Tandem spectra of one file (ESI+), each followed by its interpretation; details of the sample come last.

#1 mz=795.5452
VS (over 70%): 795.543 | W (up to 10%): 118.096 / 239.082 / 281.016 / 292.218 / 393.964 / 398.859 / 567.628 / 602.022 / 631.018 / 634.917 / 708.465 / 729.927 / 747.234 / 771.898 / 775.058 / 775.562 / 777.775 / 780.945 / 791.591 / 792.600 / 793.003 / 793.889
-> Best ion formula, uncertain: C39H80NaO14+. This ion alone may not settle the call. tR 5.8 min.

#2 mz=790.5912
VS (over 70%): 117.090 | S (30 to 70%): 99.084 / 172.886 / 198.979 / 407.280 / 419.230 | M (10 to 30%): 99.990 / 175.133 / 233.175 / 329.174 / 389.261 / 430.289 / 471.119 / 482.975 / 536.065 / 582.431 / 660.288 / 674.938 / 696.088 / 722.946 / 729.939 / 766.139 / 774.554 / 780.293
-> Best ion formula, uncertain: C39H84NO14+. This scan alone may not settle the call. tR 5.8 min.

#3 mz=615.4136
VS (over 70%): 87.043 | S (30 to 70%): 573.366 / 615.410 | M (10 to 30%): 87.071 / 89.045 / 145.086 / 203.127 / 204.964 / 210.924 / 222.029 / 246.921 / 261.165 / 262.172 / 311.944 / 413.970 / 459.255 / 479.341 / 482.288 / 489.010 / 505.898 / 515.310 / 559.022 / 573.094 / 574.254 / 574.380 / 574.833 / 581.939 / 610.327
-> Best ion formula, uncertain: C33H59O10+. This scan alone may not settle the call. tR 5.9 min.

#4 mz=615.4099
VS (over 70%): 87.043 [C4H7O2+] | M (10 to 30%): 88.042 / 200.935 / 203.125 / 261.170 [C13H25O5+] / 331.963 / 377.258 / 515.319 [C27H47O9+ (C6H12O lost)] / 532.020 / 573.369 / 613.348 | W (up to 10%): 117.092 / 245.935 / 250.911 / 253.057 / 262.187 / 279.183 / 293.106 / 309.961 / 319.208 / 335.966 / 459.253 / 516.332 / 523.990 / 529.004 / 531.344 / 539.990 / 565.023 / 574.360 / 577.018 / 599.435
-> Best ion formula, uncertain: C33H59O10+. tR 5.9 min.

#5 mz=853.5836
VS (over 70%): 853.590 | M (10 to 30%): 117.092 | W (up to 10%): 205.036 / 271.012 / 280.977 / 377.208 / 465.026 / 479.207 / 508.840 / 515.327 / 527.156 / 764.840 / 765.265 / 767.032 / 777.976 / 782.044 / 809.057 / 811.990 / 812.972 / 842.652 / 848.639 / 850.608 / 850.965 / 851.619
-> Best ion formula, uncertain: C42H86NaO15+. This ion alone may not settle the call. tR 6.0 min.

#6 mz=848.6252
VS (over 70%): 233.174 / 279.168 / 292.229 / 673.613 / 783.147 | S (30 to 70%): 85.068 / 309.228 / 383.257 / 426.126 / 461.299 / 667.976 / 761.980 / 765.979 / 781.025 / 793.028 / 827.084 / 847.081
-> Best ion formula, uncertain: C42H90NO15+. This scan alone may not settle the call. tR 6.0 min.

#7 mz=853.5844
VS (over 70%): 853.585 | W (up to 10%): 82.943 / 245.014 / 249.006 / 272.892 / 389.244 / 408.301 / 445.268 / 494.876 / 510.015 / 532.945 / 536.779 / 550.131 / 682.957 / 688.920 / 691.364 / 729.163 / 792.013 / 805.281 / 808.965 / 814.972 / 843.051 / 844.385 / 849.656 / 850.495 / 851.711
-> Best ion formula, uncertain: C42H86NaO15+. This ion alone may not settle the call. tR 6.1 min.

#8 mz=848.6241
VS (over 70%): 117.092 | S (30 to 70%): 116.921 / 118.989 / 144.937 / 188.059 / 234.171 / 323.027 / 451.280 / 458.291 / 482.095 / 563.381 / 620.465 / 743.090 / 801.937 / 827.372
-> Best ion formula, uncertain: C42H90NO15+. This scan alone may not settle the call. tR 6.1 min.

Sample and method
Acquired on: maXis
Study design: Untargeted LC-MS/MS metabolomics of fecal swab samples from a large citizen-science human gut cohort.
Run type: blank
Study: AmericanGut3K dataset
Repository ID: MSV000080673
